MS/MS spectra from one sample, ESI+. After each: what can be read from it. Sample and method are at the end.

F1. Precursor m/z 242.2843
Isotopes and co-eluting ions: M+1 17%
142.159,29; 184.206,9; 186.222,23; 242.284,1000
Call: Likely Tetrabutylammonium, CCCC[N+](CCCC)(CCCC)CCCC or a close isomer (C16H36N, [M]+). Class: Organonitrogen compounds. (p = 0.88). Elutes at 4.3 min.
Assigned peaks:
142.159 C9H20N+
184.206 C12H26N+ (loss of C4H10)
186.222 C12H28N+ (loss of C4H8)
242.284 C16H36N+ precursor
Possible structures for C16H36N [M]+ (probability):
0.48 Tetrabutylammonium, CCCC[N+](CCCC)(CCCC)CCCC
0.52 something else

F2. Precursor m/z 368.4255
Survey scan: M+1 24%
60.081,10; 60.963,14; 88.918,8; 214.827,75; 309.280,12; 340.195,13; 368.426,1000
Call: Best ion formula, uncertain: C25H54N+. This scan alone may not settle the call. Elutes at 4.3 min.

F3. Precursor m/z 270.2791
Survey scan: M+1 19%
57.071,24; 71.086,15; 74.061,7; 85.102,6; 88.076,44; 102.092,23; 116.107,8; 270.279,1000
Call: Tentatively Heptadecanamide, CCCCCCCCCCCCCCCCC(N)=O or a related isomer (C17H35NO, [M+H]+). Class: Fatty Acyls. (p = 0.59). Elutes at 4.8 min.
Assigned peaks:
57.071 C4H9+
71.086 C5H11+
74.061 C3H8NO+
85.102 C6H13+
88.076 C4H10NO+
102.092 C5H12NO+
116.107 C6H14NO+
270.279 C17H36NO+ precursor
Possible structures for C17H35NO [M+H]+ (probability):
0.59 Heptadecanamide, CCCCCCCCCCCCCCCCC(N)=O
0.41 something else

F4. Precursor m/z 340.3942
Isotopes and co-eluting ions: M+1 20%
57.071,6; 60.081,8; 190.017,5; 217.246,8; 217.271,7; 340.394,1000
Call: Best ion formula, uncertain: C23H50N+. This scan alone may not settle the call. Elutes at 4.9 min.

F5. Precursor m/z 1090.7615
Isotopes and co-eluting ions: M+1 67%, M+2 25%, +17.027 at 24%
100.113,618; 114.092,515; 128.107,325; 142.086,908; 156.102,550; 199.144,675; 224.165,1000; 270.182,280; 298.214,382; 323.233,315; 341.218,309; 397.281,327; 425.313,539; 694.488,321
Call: Ion C55H100N11O11+, likely [M+H]+ of C55H99N11O11; structure open. (p = 0.78). Elutes at 4.4 min.
Assigned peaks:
100.113 C6H14N+
114.092 C6H12NO+
128.107 C7H14NO+
142.086 C7H12NO2+
156.102 C8H14NO2+
199.144 C10H19N2O2+
224.165 C13H22NO2+
270.182 C13H24N3O3+
298.214 C15H28N3O3+
323.233 C18H31N2O3+
Possible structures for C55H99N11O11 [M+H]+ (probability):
0.17 CCC1NC(=O)CN(C)C(=O)C(C(C)C)N(C)C(=O)C(CC(C)C)N(C)C(=O)C(CC(C)C)N(C)C(=O)C(C)NC(=O)C(C)NC(=O)C(CC(C)C)N(C)C(=O)C(C(C)C)NC(=O)C(CC(C)C)N(C)C(=O)CN(C)C1=O
0.83 something else

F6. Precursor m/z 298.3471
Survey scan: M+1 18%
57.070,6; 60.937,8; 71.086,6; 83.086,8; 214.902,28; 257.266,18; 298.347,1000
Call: Best ion formula, uncertain: C20H44N+. Elutes at 4.2 min.

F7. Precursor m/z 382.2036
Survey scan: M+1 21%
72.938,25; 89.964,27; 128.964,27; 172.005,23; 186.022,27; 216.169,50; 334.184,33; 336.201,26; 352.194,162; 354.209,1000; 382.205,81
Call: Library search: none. No confident formula. Mass differences fit CO to 354.209, CH2O to 352.194. Elutes at 4.8 min.

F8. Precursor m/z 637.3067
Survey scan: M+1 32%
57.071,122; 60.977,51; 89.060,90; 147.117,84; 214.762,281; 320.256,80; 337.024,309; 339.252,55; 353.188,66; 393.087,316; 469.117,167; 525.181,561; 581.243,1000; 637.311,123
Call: Tentatively CC(C)(C)c1ccc(OP2(=O)OCC3(CO2)COP(=O)(Oc2ccc(C(C)(C)C)cc2C(C)(C)C)OC3)c(C(C)(C)C)c1 (C33H50O8P2, [M+H]+). (p = 0.62). Elutes at 4.5 min.
Assigned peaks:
57.071 C4H9+
147.117 C11H15+
337.024 C11H15O8P2+
353.188 C19H30O4P+
393.087 C15H23O8P2+
525.181 C25H35O8P2+
581.243 C29H43O8P2+ (loss of C4H8)
637.311 C33H51O8P2+ precursor
Possible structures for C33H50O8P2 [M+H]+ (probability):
0.62 CC(C)(C)c1ccc(OP2(=O)OCC3(CO2)COP(=O)(Oc2ccc(C(C)(C)C)cc2C(C)(C)C)OC3)c(C(C)(C)C)c1
0.38 something else

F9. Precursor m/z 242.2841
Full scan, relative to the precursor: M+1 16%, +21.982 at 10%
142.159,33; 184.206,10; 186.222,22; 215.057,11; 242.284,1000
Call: [M]+ of C16H36N, probably Tetrabutylammonium, CCCC[N+](CCCC)(CCCC)CCCC. (p = 0.74). Elutes at 4.7 min.
Assigned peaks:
142.159 C9H20N+
184.206 C12H26N+ (loss of C4H10)
186.222 C12H28N+ (loss of C4H8)
242.284 C16H36N+ precursor
Possible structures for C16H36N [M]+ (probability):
0.74 Tetrabutylammonium, CCCC[N+](CCCC)(CCCC)CCCC
0.26 something else

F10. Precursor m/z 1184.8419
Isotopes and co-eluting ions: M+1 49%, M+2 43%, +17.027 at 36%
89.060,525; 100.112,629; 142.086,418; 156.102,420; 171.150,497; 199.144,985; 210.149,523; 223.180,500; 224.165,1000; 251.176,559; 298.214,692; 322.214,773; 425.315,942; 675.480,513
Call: Tentatively CC=CCC(C)C=C1C(=O)NC(CC)C(=O)N(C)CC(=O)N(C)C(CC(C)C)C(=O)NC(C(C)C)C(=O)N(C)C(CC(C)C)C(=O)NC(C)C(=O)NC(C)C(=O)N(C)C(CC(C)C)C(=O)N(C)C(CC(C)C)C(=O)N(C)C(C(C)C)C(=O)N1C or a related isomer (C62H109N11O11, [M+H]+). (p = 0.52). Elutes at 4.8 min.
Assigned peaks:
100.112 C6H14N+
142.086 C7H12NO2+
156.102 C8H14NO2+
171.150 C9H19N2O+
210.149 C12H20NO2+
224.165 C13H22NO2+
251.176 C14H23N2O2+
298.214 C15H28N3O3+
322.214 C17H28N3O3+
Possible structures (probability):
0.21 CC=CCC(C)C=C1C(=O)NC(CC)C(=O)N(C)CC(=O)N(C)C(CC(C)C)C(=O)NC(C(C)C)C(=O)N(C)C(CC(C)C)C(=O)NC(C)C(=O)NC(C)C(=O)N(C)C(CC(C)C)C(=O)N(C)C(CC(C)C)C(=O)N(C)C(C(C)C)C(=O)N1C as [M+H]+
0.05 CC=CCC(C)C1CC(C)C2C(=O)N(C)C1C(=O)NC(CC)C(=O)N(C)CC(=O)N(C)C(CC(C)C)C(=O)NC(C(C)C)C(=O)N(C)C(CC(C)C)C(=O)NC(C)C(=O)NC(C)C(=O)N(C)C(CC(C)C)C(=O)N(C)C(CC(C)C)C(=O)N2C as [M+H]+
0.03 Isocyclosporin A, CC=CCC(C)C1OC(=O)C(C(C)C)N(C)C(=O)C(CC(C)C)N(C)C(=O)C(CC(C)C)N(C)C(=O)C(C)NC(=O)C(C)NC(=O)C(CC(C)C)N(C)C(=O)C(C(C)C)NC(=O)C(CC(C)C)N(C)C(=O)CN(C)C(=O)C(CC)NC(=O)C1NC as [M+H-H2O]+
0.71 something else

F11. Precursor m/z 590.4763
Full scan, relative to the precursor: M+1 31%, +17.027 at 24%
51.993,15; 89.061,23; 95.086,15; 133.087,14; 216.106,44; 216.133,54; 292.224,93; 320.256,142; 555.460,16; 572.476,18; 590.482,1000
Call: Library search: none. No confident formula. Small ions: 133.087 C6H13O3+, 95.086 C7H11+, 89.061 C4H9O2+. Elutes at 4.2 min.

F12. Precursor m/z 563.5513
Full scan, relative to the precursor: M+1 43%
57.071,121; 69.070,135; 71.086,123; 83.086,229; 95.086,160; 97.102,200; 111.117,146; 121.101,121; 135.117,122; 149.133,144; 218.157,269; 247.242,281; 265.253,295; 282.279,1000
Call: Ion formula C36H71N2O2+; adduct and structure open. (p = 1.00). Elutes at 4.9 min.
Assigned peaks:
57.071 C4H9+
69.070 C5H9+
71.086 C5H11+
83.086 C6H11+
95.086 C7H11+
97.102 C7H13+
111.117 C8H15+
121.101 C9H13+
135.117 C10H15+
149.133 C11H17+
247.242 C18H31+
265.253 C18H33O+

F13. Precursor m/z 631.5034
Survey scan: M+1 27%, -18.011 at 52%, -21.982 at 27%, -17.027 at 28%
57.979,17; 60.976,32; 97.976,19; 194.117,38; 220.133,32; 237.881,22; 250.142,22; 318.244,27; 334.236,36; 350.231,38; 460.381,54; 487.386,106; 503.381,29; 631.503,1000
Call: Best ion formula, uncertain: C36H68N2NaO5+. This scan alone may not settle the call. Elutes at 4.5 min.

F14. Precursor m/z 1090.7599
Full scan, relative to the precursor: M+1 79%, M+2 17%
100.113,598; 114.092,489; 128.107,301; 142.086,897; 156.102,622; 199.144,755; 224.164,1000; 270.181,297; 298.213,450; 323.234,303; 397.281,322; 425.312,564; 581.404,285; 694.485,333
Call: Ion C55H100N11O11+, likely [M+H]+ of C55H99N11O11; structure open. (p = 0.78). Elutes at 4.7 min.
Assigned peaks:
100.113 C6H14N+
114.092 C6H12NO+
128.107 C7H14NO+
142.086 C7H12NO2+
156.102 C8H14NO2+
199.144 C10H19N2O2+
298.213 C15H28N3O3+
323.234 C18H31N2O3+
Possible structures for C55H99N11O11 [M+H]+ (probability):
0.17 CCC1NC(=O)CN(C)C(=O)C(C(C)C)N(C)C(=O)C(CC(C)C)N(C)C(=O)C(CC(C)C)N(C)C(=O)C(C)NC(=O)C(C)NC(=O)C(CC(C)C)N(C)C(=O)C(C(C)C)NC(=O)C(CC(C)C)N(C)C(=O)CN(C)C1=O
0.83 something else

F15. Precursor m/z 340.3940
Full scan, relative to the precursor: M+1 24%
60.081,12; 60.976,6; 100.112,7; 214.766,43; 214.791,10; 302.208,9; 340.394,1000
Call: Best ion formula, uncertain: C23H50N+. This scan alone may not settle the call. Elutes at 4.3 min.

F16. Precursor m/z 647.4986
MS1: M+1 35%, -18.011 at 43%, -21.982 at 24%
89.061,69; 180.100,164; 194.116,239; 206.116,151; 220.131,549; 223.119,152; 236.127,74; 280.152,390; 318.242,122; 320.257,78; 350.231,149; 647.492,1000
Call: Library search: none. Formula candidates: C36H72O7P+ (score 0.13, explains 94%). Elutes at 4.3 min.

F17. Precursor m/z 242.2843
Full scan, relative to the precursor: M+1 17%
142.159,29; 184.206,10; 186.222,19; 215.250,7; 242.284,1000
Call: [M]+ of C16H36N, probably Tetrabutylammonium, CCCC[N+](CCCC)(CCCC)CCCC. (p = 0.81). Elutes at 4.9 min.
Assigned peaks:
142.159 C9H20N+
184.206 C12H26N+ (loss of C4H10)
186.222 C12H28N+ (loss of C4H8)
242.284 C16H36N+ precursor
Possible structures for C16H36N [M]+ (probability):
0.81 Tetrabutylammonium, CCCC[N+](CCCC)(CCCC)CCCC
0.19 something else

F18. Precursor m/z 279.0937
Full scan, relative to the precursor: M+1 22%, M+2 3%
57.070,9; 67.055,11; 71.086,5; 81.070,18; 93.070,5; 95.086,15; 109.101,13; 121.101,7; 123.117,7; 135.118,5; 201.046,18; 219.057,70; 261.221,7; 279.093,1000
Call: Ion formula C18H16OP+; adduct and structure open. Elutes at 4.2 min.

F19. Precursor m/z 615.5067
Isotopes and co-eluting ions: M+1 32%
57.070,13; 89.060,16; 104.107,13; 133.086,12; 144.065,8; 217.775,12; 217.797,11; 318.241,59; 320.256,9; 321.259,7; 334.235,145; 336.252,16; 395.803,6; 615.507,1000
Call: Best ion formula, uncertain: C36H68N2NaO4+. (p = 0.65). Elutes at 4.5 min.
Assigned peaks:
57.070 C4H9+
104.107 C5H14NO+
144.065 C6H10NO3+
318.241 C18H33NNaO2+
320.256 C18H35NNaO2+
321.259 C24H33+
334.235 C18H33NNaO3+
336.252 C18H35NNaO3+
615.507 C36H68N2NaO4+ precursor
Possible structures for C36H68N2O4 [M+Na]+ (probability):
0.16 CCCCCCCCC=CCCCCCCCC(=O)NOONC(=O)CCCCCCCC=CCCCCCCCC (in silico)
0.84 something else

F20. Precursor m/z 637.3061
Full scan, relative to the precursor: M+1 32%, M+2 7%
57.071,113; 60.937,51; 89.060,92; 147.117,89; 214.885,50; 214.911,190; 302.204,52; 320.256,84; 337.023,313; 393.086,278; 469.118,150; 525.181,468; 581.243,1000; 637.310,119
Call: Tentatively CC(C)(C)c1ccc(OP2(=O)OCC3(CO2)COP(=O)(Oc2ccc(C(C)(C)C)cc2C(C)(C)C)OC3)c(C(C)(C)C)c1 (C33H50O8P2, [M+H]+). (p = 0.64). Elutes at 4.3 min.
Assigned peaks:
57.071 C4H9+
147.117 C11H15+
337.023 C11H15O8P2+
469.118 C21H27O8P2+
525.181 C25H35O8P2+
581.243 C29H43O8P2+ (loss of C4H8)
637.310 C33H51O8P2+ precursor
Possible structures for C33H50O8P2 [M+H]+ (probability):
0.64 CC(C)(C)c1ccc(OP2(=O)OCC3(CO2)COP(=O)(Oc2ccc(C(C)(C)C)cc2C(C)(C)C)OC3)c(C(C)(C)C)c1
0.36 something else

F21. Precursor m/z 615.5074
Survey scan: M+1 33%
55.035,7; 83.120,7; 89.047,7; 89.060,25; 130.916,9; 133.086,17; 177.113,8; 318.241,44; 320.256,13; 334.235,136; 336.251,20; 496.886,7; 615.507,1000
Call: Best ion formula, uncertain: C36H68N2NaO4+. (p = 0.65). Elutes at 4.3 min.
Assigned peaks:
318.241 C18H33NNaO2+
334.235 C18H33NNaO3+
336.251 C18H35NNaO3+
615.507 C36H68N2NaO4+ precursor
Possible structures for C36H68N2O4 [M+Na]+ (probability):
0.16 CCCCCCCCC=CCCCCCCCC(=O)NOONC(=O)CCCCCCCC=CCCCCCCCC (in silico)
0.84 something else

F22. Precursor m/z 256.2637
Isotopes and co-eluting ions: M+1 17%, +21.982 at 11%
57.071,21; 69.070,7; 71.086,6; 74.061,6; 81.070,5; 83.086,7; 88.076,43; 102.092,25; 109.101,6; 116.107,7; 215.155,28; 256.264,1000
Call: Likely Palmitamide, CCCCCCCCCCCCCCCC(N)=O or a close isomer (C16H33NO, [M+H]+). (p = 0.84). Elutes at 4.2 min.
Assigned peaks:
57.071 C4H9+
69.070 C5H9+
71.086 C5H11+
74.061 C3H8NO+
81.070 C6H9+
83.086 C6H11+
88.076 C4H10NO+
102.092 C5H12NO+
109.101 C8H13+
116.107 C6H14NO+
256.264 C16H34NO+ precursor
Possible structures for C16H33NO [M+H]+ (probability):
0.84 Palmitamide, CCCCCCCCCCCCCCCC(N)=O
0.16 something else

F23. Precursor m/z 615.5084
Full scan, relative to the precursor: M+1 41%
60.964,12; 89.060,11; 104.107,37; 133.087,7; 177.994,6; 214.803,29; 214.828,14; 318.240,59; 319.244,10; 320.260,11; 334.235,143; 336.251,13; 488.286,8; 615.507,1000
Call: Best ion formula, uncertain: C36H68N2NaO4+. (p = 0.65). Elutes at 4.7 min.
Assigned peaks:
104.107 C5H14NO+
318.240 C18H33NNaO2+
320.260 C20H34NO2+
334.235 C18H33NNaO3+
336.251 C18H35NNaO3+
615.507 C36H68N2NaO4+ precursor
Possible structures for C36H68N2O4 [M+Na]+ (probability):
0.16 CCCCCCCCC=CCCCCCCCC(=O)NOONC(=O)CCCCCCCC=CCCCCCCCC (in silico)
0.84 something else

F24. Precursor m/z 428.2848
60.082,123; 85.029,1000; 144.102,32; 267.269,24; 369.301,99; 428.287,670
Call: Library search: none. Formula candidates: C19H42NO9+ (score 0.46, explains 84%); C23H42NO4S+ (score 0.11, explains 96%). Small ions: 85.029 C4H5O2+, 60.082 C3H10N+. The spectrum may be mixed. Elutes at 4.2 min.

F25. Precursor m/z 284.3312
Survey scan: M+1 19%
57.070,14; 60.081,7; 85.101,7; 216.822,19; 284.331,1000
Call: Ion formula C19H42N+; adduct and structure open. Class: Organonitrogen compounds. (p = 1.00). Elutes at 4.3 min.
Assigned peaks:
57.070 C4H9+
60.081 C3H10N+
85.101 C6H13+
284.331 C19H42N+ precursor

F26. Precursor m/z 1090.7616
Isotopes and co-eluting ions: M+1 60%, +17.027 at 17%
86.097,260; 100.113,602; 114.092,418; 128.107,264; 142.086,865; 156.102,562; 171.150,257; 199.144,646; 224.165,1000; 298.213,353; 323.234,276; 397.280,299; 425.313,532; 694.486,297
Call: Ion C55H100N11O11+, likely [M+H]+ of C55H99N11O11; structure open. (p = 0.78). Elutes at 4.2 min.
Assigned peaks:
86.097 C5H12N+
100.113 C6H14N+
114.092 C6H12NO+
128.107 C7H14NO+
142.086 C7H12NO2+
156.102 C8H14NO2+
171.150 C9H19N2O+
199.144 C10H19N2O2+
224.165 C13H22NO2+
298.213 C15H28N3O3+
323.234 C18H31N2O3+
Possible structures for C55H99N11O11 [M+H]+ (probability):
0.17 CCC1NC(=O)CN(C)C(=O)C(C(C)C)N(C)C(=O)C(CC(C)C)N(C)C(=O)C(CC(C)C)N(C)C(=O)C(C)NC(=O)C(C)NC(=O)C(CC(C)C)N(C)C(=O)C(C(C)C)NC(=O)C(CC(C)C)N(C)C(=O)CN(C)C1=O
0.83 something else

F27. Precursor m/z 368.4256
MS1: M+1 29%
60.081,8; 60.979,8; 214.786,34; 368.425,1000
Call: Best ion formula, uncertain: C25H54N+. This scan alone may not settle the call. Elutes at 4.8 min.

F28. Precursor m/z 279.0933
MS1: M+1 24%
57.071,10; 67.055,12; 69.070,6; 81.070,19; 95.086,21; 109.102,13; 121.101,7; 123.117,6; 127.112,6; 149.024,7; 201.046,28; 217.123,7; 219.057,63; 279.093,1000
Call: Ion formula C18H16OP+; adduct and structure open. Elutes at 4.6 min.

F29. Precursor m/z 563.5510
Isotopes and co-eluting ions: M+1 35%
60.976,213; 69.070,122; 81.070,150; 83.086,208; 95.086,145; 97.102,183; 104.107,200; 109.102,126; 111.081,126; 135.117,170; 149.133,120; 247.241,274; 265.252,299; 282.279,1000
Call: Ion formula C36H71N2O2+; adduct and structure open. (p = 1.00). Elutes at 4.5 min.
Assigned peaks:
69.070 C5H9+
81.070 C6H9+
83.086 C6H11+
95.086 C7H11+
97.102 C7H13+
104.107 C5H14NO+
109.102 C8H13+
111.081 C7H11O+
135.117 C10H15+
149.133 C11H17+

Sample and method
Sample origin: Mus musculus
Instrument: Thermo Q Exactive HF-X Orbitrap
Genotype: p53 K316P mutant
Extract: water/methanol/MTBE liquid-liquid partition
Strain: C57BL/6J
Method: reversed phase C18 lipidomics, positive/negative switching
Material: liver
Sample: chromatography: Reversed phase; Acquity BEH C18 (100 x 2.1mm, 1.7um)
Study: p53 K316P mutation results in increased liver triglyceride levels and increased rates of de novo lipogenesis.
